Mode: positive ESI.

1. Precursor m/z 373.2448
84.0453 Th, 7 C4H6NO+
86.0971 Th, 62 C5H12N+
101.0715 Th, 4 C4H9N2O+
130.0497 Th, 88 C5H8NO3+
131.0528 Th, 6
147.0763 Th, 100 C5H11N2O3+
148.0798 Th, 5
199.1803 Th, 33 C11H23N2O+ loss of C6H10N2O4
260.1610 Th, 19 C11H22N3O4+ loss of C6H11NO
Identity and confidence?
[M+H]+ of C17H32N4O5; a weak lead is Ile-Ile-Gln, CCC(C)C(N)C(=O)NC(C(=O)NC(CCC(N)=O)C(=O)O)C(C)CC or something close to it. It comes off at 0.8 min.
Candidates for C17H32N4O5 [M+H]+, with the chance of each: Leu-Leu-Gln, CC(C)CC(N)C(=O)NC(CC(C)C)C(=O)NC(CCC(N)=O)C(=O)O, p=12% | Ile-Ile-Gln, CCC(C)C(N)C(=O)NC(C(=O)NC(CCC(N)=O)C(=O)O)C(C)CC, p=9% | Leu-Ile-Gln, CCC(C)C(NC(=O)C(N)CC(C)C)C(=O)NC(CCC(N)=O)C(=O)O, p=8% | Ile-Leu-Gln, CCC(C)C(N)C(=O)NC(CC(C)C)C(=O)NC(CCC(N)=O)C(=O)O, p=7% | not listed, p=64%

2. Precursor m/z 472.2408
86.0968 Th, 43 C5H12N+
102.0541 Th, 13
116.0708 Th, 39 C5H10NO2+
117.0733 Th, 6
171.0759 Th, 31 C7H11N2O3+
195.0760 Th, 50 C9H11N2O3+
196.0605 Th, 100 C9H10NO4+
197.0640 Th, 11
199.0723 Th, 7 C8H11N2O4+
209.0534 Th, 9
212.1012 Th, 14
213.0860 Th, 52 C7H11N5O3+•
214.0905 Th, 6
215.1387 Th, 72 C10H19N2O3+
216.0949 Th, 5
216.1417 Th, 11
226.0822 Th, 15 C9H12N3O4+
227.0661 Th, 10 C9H11N2O5+
230.1134 Th, 30 C9H16N3O4+
243.1338 Th, 74 C11H19N2O4+
244.0928 Th, 14 C9H14N3O5+
244.1358 Th, 13
324.1184 Th, 12 C14H18N3O6+ loss of C6H16N2O2
340.1579 Th, 5
342.1274 Th, 5
357.1799 Th, 18
358.1620 Th, 15 C15H24N3O7+ loss of C5H10N2O
359.1655 Th, 5
Identity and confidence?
Tentative composition C20H34N5O8+. It comes off at 0.8 min.

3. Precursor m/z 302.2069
72.0812 Th, 25 C4H10N+
84.0812 Th, 7 C5H10N+
86.0972 Th, 100 C5H12N+
87.1010 Th, 5
102.0927 Th, 5
116.0694 Th, 5
120.0809 Th, 13 C8H10N+ loss of C6H18N2O4
129.1023 Th, 9 C6H13N2O+ loss of C8H15NO3
185.1646 Th, 44 C10H21N2O+ loss of C4H7NO3
187.1061 Th, 5
203.1396 Th, 16 C9H19N2O3+ loss of C5H9NO
Annotation?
[M+H]+ of C14H27N3O4; a weak lead is Ile-Val-Ala, CCC(C)C(N)C(=O)NC(C(=O)NC(C)C(=O)O)C(C)C or something close to it. It comes off at 0.8 min.
Candidates for C14H27N3O4 [M+H]+, with the chance of each: Ile-Val-Ala, CCC(C)C(N)C(=O)NC(C(=O)NC(C)C(=O)O)C(C)C, p=24% | Val-Ile-Ala, CCC(C)C(NC(=O)C(N)C(C)C)C(=O)NC(C)C(=O)O, p=4% | Leu-Val-Ala, CC(C)CC(N)C(=O)NC(C(=O)NC(C)C(=O)O)C(C)C, p=3% | not listed, p=69%

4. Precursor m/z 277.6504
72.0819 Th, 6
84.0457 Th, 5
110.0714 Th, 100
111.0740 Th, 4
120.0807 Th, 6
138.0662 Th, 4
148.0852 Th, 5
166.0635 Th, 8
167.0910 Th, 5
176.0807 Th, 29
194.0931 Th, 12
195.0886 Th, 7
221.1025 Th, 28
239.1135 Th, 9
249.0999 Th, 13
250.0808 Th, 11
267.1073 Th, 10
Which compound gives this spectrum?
Not annotated. It comes off at 0.9 min.

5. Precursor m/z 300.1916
70.0670 Th, 15
72.0809 Th, 6 C4H10N+
86.0974 Th, 20 C5H12N+
116.0691 Th, 6
183.1135 Th, 13 C9H15N2O2+ loss of C5H11NO2
185.1653 Th, 5 C10H21N2O+ loss of C4H5NO3
187.1078 Th, 100 C8H15N2O3+ loss of C6H11NO
188.1102 Th, 9
203.1366 Th, 4
What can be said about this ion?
C14H26N3O4+; most likely C14H25N3O4 as [M+H]+. No structure assigned. It comes off at 0.9 min.
Candidates for C14H25N3O4 [M+H]+, with the chance of each: Ile-Pro-Ala, CCC(C)C(N)C(=O)N1CCCC1C(=O)NC(C)C(=O)O, p=16% | Leu-Pro-Ala, CC(C)CC(N)C(=O)N1CCCC1C(=O)NC(C)C(=O)O, p=11% | not listed, p=73%

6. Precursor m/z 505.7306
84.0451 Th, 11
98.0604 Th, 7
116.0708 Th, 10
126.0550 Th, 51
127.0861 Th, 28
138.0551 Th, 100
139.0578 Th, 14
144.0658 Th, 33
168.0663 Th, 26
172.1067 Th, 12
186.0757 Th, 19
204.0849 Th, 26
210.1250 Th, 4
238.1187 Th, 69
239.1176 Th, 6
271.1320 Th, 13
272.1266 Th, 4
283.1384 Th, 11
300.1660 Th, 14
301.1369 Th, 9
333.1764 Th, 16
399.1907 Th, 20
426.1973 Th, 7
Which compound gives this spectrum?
By mass alone: 168.0663 C8H10NO3+, 144.0658 C6H10NO3+, 138.0551 C7H8NO2+, 126.0550 C6H8NO2+, 116.0708 C5H10NO2+, 98.0604 C5H8NO+, 84.0451 C4H6NO+. It comes off at 1.0 min.

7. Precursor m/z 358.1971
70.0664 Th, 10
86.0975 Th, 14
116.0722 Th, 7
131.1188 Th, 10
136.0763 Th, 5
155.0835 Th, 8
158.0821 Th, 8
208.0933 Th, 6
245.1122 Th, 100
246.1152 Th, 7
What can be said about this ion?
The ion is C16H28N3O6+. A better scan would help confirm this. It comes off at 1.0 min.

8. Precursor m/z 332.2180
86.0972 Th, 100 C5H12N+
127.0897 Th, 4
142.0854 Th, 7 C7H12NO2+ loss of C8H18N2O3
149.0601 Th, 9 C9H9O2+ loss of C6H21N3O3
187.1059 Th, 9
199.1795 Th, 24
201.1255 Th, 5
217.1183 Th, 22 C9H17N2O4+ loss of C6H13NO
219.1332 Th, 15
What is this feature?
Tentative composition C15H30N3O5+. The call may need more than this one scan. It comes off at 1.1 min.

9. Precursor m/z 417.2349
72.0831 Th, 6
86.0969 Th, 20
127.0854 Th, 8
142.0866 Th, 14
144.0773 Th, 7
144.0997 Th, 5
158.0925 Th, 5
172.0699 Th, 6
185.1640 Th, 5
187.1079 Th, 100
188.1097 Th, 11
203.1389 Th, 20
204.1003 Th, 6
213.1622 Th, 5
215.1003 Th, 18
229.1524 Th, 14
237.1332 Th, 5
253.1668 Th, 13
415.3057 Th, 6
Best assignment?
By mass alone: 142.0866 C7H12NO2+, 86.0969 C5H12N+. It comes off at 1.9 min.

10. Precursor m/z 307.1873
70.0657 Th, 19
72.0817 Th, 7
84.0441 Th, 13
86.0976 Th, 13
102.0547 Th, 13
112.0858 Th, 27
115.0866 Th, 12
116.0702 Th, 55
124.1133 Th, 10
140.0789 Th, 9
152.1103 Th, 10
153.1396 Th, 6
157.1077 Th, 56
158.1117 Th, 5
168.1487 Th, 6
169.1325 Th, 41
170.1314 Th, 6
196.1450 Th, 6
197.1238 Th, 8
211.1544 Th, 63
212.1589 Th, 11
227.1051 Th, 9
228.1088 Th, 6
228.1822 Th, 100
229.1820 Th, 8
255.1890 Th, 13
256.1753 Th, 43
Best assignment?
By mass alone: 116.0702 C5H10NO2+, 115.0866 C5H11N2O+, 102.0547 C4H8NO2+, 84.0441 C4H6NO+, 70.0657 C4H8N+. It comes off at 2.3 min.

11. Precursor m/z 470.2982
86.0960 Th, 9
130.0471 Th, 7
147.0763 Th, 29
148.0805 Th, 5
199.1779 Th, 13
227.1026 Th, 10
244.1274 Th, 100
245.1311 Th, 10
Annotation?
By mass alone: 147.0763 C5H11N2O3+, 86.0960 C5H12N+. It comes off at 2.3 min.

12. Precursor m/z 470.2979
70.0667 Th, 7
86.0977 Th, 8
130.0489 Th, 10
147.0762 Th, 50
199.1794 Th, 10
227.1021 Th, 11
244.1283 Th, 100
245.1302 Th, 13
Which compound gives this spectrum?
The ion is C22H40N5O6+. It comes off at 2.4 min.

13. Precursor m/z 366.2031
86.0986 Th, 20
120.0804 Th, 100 C8H10N+
121.0856 Th, 10
156.1380 Th, 14 C9H18NO+
233.1633 Th, 14
235.1062 Th, 5
253.1177 Th, 11 C12H17N2O4+ loss of C6H11NO
What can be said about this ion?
[M+H]+ of C18H27N3O5; a weak lead is Phe-Leu-Ser, CC(C)CC(NC(=O)C(N)Cc1ccccc1)C(=O)NC(CO)C(=O)O or something close to it. It comes off at 2.4 min.
Candidates for C18H27N3O5 [M+H]+, with the chance of each: Phe-Ile-Ser, CCC(C)C(NC(=O)C(N)Cc1ccccc1)C(=O)NC(CO)C(=O)O, p=17% | Phe-Leu-Ser, CC(C)CC(NC(=O)C(N)Cc1ccccc1)C(=O)NC(CO)C(=O)O, p=17% | Leu-Phe-Ser, CC(C)CC(N)C(=O)NC(Cc1ccccc1)C(=O)NC(CO)C(=O)O, p=3% | not listed, p=63%

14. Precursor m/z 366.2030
86.0967 Th, 13 C5H12N+
120.0811 Th, 100 C8H10N+
121.0848 Th, 6
156.1368 Th, 12
233.1627 Th, 10
253.1186 Th, 7 C12H17N2O4+ loss of C6H11NO
Annotation?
C18H28N3O5+; most likely C18H27N3O5 as [M+H]+. No structure assigned. It comes off at 2.4 min.
Candidates for C18H27N3O5 [M+H]+, with the chance of each: Phe-Leu-Ser, CC(C)CC(NC(=O)C(N)Cc1ccccc1)C(=O)NC(CO)C(=O)O, p=7% | Phe-Ile-Ser, CCC(C)C(NC(=O)C(N)Cc1ccccc1)C(=O)NC(CO)C(=O)O, p=5% | not listed, p=88%

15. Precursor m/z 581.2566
72.0830 Th, 6
120.0821 Th, 37
133.0603 Th, 22 C4H9N2O3+
185.0567 Th, 5
187.1087 Th, 14 C8H15N2O3+
203.0678 Th, 18 C8H7N6O+
215.1040 Th, 5 C10H11N6+
220.0926 Th, 42 C7H14N3O5+
235.1058 Th, 38
236.1131 Th, 5 C9H18NO6+
263.0616 Th, 6
263.1035 Th, 100
264.1051 Th, 15
284.1190 Th, 5 C19H14N3+
302.1332 Th, 7
303.1389 Th, 4
316.1642 Th, 7
319.1609 Th, 10 C12H23N4O6+
362.1732 Th, 15 C20H26O6+•
421.2144 Th, 4
431.1929 Th, 6
449.2055 Th, 12
450.2071 Th, 4
563.2473 Th, 6 C25H35N6O9+ loss of H2O
581.2571 Th, 9 C25H37N6O10+ precursor
What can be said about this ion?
Tentative composition C25H37N6O10+. It comes off at 2.4 min.

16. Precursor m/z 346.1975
72.0825 Th, 5
86.0972 Th, 27 C5H12N+
98.0231 Th, 4 C4H4NO2+
127.0885 Th, 9
141.1017 Th, 26 C7H13N2O+
156.1012 Th, 36 C8H14NO2+ loss of C7H14N2O4
169.0961 Th, 5
183.1130 Th, 11 C9H15N2O2+ loss of C6H13NO4
184.0971 Th, 5 C9H14NO3+ loss of C6H14N2O3
186.1238 Th, 12 C8H16N3O2+ loss of C7H12O4
201.1237 Th, 100 C9H17N2O3+ loss of C6H11NO3
202.1244 Th, 12
Annotation?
[M+H]+ of C15H27N3O6; a weak lead is Asp-Leu-Val, CC(C)CC(NC(=O)C(N)CC(=O)O)C(=O)NC(C(=O)O)C(C)C or something close to it. It comes off at 2.6 min.
Candidates for C15H27N3O6 [M+H]+, with the chance of each: Asp-Leu-Val, CC(C)CC(NC(=O)C(N)CC(=O)O)C(=O)NC(C(=O)O)C(C)C, p=8% | Asp-Ile-Val, CCC(C)C(NC(=O)C(N)CC(=O)O)C(=O)NC(C(=O)O)C(C)C, p=7% | not listed, p=85%

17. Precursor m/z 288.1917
72.0823 Th, 26
84.0443 Th, 7 C4H6NO+
86.0980 Th, 15
129.1017 Th, 100 C6H13N2O+ loss of C7H13NO3
130.1039 Th, 5
132.1034 Th, 6
143.1203 Th, 4
157.0942 Th, 8
158.0807 Th, 32 C7H12NO3+ loss of C6H14N2O
175.1065 Th, 9
What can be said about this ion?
Tentative composition C13H26N3O4+. The call may need more than this one scan. It comes off at 2.7 min.

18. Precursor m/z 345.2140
72.0815 Th, 32 C4H10N+
86.0966 Th, 15 C5H12N+
87.0568 Th, 15
110.0237 Th, 16 C5H4NO2+
124.0750 Th, 14 C7H10NO+
127.0839 Th, 15
132.1034 Th, 20
141.1021 Th, 64 C7H13N2O+
142.1024 Th, 10
155.1189 Th, 18 C8H15N2O+ loss of C7H14N2O4
166.0846 Th, 61
169.0967 Th, 67 C8H13N2O2+ loss of C7H16N2O3
170.0988 Th, 9
180.0676 Th, 8
183.1121 Th, 19 C9H15N2O2+ loss of C6H14N2O3
186.1235 Th, 16 C8H16N3O2+ loss of C7H13NO3
187.1076 Th, 100 C8H15N2O3+ loss of C7H14N2O2
188.1057 Th, 6
197.0912 Th, 24
200.1378 Th, 20
201.1231 Th, 8 C9H17N2O3+ loss of C6H12N2O2
212.0914 Th, 85 C10H14NO4+ loss of C5H15N3O
214.1159 Th, 16
228.1324 Th, 7
229.1179 Th, 60 C10H17N2O4+ loss of C5H12N2O
230.1220 Th, 8
246.1440 Th, 45
254.1857 Th, 6 C13H24N3O2+ loss of C2H5NO3
Best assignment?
C15H29N4O5+; most likely C15H28N4O5 as [M+H]+. No structure assigned. It comes off at 2.9 min.
Candidates for C15H28N4O5 [M+H]+, with the chance of each: Val-Asn-Leu, CC(C)CC(NC(=O)C(CC(N)=O)NC(=O)C(N)C(C)C)C(=O)O, p=15% | Val-Asn-Ile, CCC(C)C(NC(=O)C(CC(N)=O)NC(=O)C(N)C(C)C)C(=O)O, p=5% | not listed, p=80%

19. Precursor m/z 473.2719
70.0670 Th, 10
72.0809 Th, 11 C4H10N+
86.0970 Th, 21 C5H12N+
87.0540 Th, 5
124.0393 Th, 4 C6H6NO2+
129.1027 Th, 13 C6H13N2O+
130.0491 Th, 12 C5H8NO3+
143.1183 Th, 10 C7H15N2O+
145.0587 Th, 10
147.0760 Th, 52 C5H11N2O3+
148.0790 Th, 5
157.0934 Th, 9
158.0938 Th, 5
170.0439 Th, 19 C5H6N4O3+•
171.1121 Th, 23 C8H15N2O2+
183.1128 Th, 6 C9H15N2O2+
185.0900 Th, 5
186.0867 Th, 6 C7H12N3O3+
187.0704 Th, 23 C5H9N5O3+•
190.0852 Th, 5
199.1809 Th, 17 C11H23N2O+
204.0968 Th, 16
214.1163 Th, 8
227.1016 Th, 12 C8H13N5O3+•
244.1290 Th, 100 C10H18N3O4+
245.1325 Th, 22
270.1840 Th, 5
272.1163 Th, 4
Best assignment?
Tentative composition C20H37N6O7+. The call may need more than this one scan. It comes off at 3.0 min.

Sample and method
Source given for the study: food metagenome
Mass spectrometer: maXis
Run details: material: Unoaked sake; method: dilution 1x
Dataset: GFOP - subsets - Qemistree
Repository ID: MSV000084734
